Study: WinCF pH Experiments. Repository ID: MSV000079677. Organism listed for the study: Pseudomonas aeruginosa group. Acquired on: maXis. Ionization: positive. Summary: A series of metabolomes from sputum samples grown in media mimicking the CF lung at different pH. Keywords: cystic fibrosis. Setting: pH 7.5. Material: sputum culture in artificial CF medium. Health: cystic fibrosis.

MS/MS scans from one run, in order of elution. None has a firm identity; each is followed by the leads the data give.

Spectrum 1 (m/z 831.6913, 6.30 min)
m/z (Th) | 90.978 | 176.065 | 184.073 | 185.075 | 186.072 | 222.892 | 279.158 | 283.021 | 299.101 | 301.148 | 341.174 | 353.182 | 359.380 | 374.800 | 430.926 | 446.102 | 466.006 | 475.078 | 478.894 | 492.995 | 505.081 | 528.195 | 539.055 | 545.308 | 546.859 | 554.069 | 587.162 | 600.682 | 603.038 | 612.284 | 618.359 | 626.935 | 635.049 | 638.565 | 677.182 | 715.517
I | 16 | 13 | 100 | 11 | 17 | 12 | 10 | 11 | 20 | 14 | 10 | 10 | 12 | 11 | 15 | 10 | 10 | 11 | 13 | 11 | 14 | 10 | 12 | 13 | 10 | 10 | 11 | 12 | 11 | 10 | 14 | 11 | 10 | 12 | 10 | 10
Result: Best ion formula, uncertain: C47H96N2O7P+. This scan alone may not settle the call. Some main peaks are unassigned, so the spectrum may be mixed.

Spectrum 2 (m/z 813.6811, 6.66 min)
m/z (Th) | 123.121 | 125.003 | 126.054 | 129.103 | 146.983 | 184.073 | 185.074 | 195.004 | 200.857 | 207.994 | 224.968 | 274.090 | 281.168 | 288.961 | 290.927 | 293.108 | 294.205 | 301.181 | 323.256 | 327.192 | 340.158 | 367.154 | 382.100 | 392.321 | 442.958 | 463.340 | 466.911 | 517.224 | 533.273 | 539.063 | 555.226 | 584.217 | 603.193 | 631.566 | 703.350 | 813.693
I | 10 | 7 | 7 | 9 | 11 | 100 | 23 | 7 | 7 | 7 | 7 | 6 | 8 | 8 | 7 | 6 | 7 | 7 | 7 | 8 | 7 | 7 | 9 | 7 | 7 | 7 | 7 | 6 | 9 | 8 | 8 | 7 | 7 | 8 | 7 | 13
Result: Likely formula C47H93N2O6P ([M+H]+, ion C47H94N2O6P+). Class: Sphingolipids. Confidence 0.74.
Peaks:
  m/z 813.693 C47H94N2O6P+ (precursor)
  m/z 323.256 C20H35O3+
  m/z 294.205 C17H28NO3+
  m/z 146.983 C4H4O4P+
  m/z 129.103 C6H13N2O+
  m/z 126.054 C6H8NO2+

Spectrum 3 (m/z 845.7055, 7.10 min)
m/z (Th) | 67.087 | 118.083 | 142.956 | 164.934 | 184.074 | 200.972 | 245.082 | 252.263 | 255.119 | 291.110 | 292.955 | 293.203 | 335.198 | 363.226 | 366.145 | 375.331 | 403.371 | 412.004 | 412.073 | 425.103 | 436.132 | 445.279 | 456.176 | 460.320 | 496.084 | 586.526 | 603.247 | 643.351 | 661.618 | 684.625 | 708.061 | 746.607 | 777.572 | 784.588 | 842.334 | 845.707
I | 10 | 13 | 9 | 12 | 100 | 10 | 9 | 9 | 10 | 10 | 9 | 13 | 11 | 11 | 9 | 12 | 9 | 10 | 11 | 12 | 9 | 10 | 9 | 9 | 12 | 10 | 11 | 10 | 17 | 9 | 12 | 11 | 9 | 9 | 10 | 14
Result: Tentatively the lipid PC O-40:2 (C48H94NO7P, [M+NH4]+). This scan alone may not settle the call. Confidence 0.67.
Peaks:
  m/z 845.707 C48H98N2O7P+ (precursor)
  m/z 746.607 C42H85NO7P+ (loss of C6H13N)
  m/z 661.618 C46H79NO+•
  m/z 445.279 C22H42N2O5P+
  m/z 363.226 C20H31N2O4+
  m/z 291.110 C11H20N2O5P+

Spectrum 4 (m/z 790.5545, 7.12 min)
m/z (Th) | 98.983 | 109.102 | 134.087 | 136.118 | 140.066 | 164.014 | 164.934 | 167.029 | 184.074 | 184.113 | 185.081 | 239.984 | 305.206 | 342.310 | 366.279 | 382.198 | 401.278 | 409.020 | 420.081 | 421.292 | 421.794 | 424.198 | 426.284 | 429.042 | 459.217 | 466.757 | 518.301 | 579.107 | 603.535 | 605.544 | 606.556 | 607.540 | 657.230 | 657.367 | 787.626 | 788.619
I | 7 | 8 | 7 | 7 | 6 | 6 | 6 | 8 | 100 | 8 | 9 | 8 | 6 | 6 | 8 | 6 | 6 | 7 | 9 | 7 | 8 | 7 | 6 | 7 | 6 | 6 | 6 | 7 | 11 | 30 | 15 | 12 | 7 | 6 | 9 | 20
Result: Tentatively the lipid PS 36:1 (C42H80NO10P, [M+H]+). Confidence 0.57.
Peaks:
  m/z 607.540 C35H76O5P+
  m/z 606.556 C35H77NO4P+
  m/z 603.535 C39H71O4+
  m/z 426.284 C23H40NO6+
  m/z 421.292 C25H41O5+
  m/z 382.198 C16H33NO7P+
  m/z 185.081 C9H13O4+
  m/z 184.113 C13H14N+
  m/z 109.102 C8H13+

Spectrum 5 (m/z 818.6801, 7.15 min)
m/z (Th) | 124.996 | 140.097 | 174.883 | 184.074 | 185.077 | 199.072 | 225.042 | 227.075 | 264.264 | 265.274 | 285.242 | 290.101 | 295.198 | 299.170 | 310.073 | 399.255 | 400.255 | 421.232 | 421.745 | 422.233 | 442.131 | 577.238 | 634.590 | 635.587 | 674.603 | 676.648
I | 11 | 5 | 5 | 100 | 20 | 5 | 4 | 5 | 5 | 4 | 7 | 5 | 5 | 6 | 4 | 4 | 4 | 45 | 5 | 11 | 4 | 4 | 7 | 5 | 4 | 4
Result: Tentatively the lipid PC O-38:2 (C46H90NO7P, [M+NH4]+). What was isolated is the M+1 isotope of that ion. Confidence 0.50.

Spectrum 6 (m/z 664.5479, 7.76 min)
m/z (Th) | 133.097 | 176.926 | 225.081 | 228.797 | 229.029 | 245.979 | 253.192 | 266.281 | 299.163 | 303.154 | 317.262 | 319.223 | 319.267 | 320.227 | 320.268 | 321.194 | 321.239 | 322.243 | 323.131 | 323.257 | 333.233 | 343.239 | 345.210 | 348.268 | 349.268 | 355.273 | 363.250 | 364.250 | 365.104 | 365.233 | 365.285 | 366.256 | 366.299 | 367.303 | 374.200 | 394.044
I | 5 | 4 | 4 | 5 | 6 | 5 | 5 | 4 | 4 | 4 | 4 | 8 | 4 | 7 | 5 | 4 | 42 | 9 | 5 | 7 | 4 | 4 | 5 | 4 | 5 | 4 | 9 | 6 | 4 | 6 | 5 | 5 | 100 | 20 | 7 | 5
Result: Best ion formula, uncertain: C40H74NO6+. This scan alone may not settle the call. Confidence 0.78.
Peaks:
  m/z 366.299 C22H40NO3+
  m/z 365.285 C26H37O+
  m/z 365.233 C21H33O5+
  m/z 364.250 C21H34NO4+
  m/z 348.268 C25H34N+
  m/z 343.239 C26H31+
  m/z 323.257 C20H35O3+
  m/z 299.163 C19H23O3+

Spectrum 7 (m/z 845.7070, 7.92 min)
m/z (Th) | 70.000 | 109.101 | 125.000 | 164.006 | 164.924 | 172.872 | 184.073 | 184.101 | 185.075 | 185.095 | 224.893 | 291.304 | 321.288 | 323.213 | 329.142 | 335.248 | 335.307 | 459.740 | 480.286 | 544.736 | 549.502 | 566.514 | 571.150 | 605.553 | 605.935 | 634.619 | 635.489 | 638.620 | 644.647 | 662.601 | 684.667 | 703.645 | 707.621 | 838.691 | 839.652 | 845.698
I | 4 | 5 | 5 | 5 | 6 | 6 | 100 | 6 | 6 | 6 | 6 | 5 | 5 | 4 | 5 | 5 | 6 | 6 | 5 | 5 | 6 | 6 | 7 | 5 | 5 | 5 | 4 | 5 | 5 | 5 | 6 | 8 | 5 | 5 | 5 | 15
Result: Tentatively the lipid PC O-40:2 (C48H94NO7P, [M+NH4]+). This scan alone may not settle the call. Confidence 0.70.
Peaks:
  m/z 684.667 C46H86NO2+
  m/z 605.553 C39H73O4+
  m/z 566.514 C35H68NO4+
  m/z 549.502 C32H70O4P+
  m/z 321.288 C20H37N2O+
  m/z 291.304 C21H39+
  m/z 185.095 C13H13O+
  m/z 125.000 C2H6O4P+
  m/z 109.101 C8H13+

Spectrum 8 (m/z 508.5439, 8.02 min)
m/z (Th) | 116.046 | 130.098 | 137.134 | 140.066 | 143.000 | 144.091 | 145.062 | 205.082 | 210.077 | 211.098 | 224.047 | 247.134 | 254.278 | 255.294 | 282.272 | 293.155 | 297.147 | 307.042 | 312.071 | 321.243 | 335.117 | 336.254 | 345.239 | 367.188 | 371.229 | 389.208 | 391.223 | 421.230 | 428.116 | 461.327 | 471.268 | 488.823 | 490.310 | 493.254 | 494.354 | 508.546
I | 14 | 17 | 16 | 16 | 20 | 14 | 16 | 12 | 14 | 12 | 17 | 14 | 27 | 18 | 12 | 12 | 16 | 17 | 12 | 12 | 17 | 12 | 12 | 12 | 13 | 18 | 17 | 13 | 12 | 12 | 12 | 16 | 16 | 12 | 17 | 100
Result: Best ion formula, uncertain: C34H70NO+. This scan alone may not settle the call. Some main peaks are unassigned, so the spectrum may be mixed.
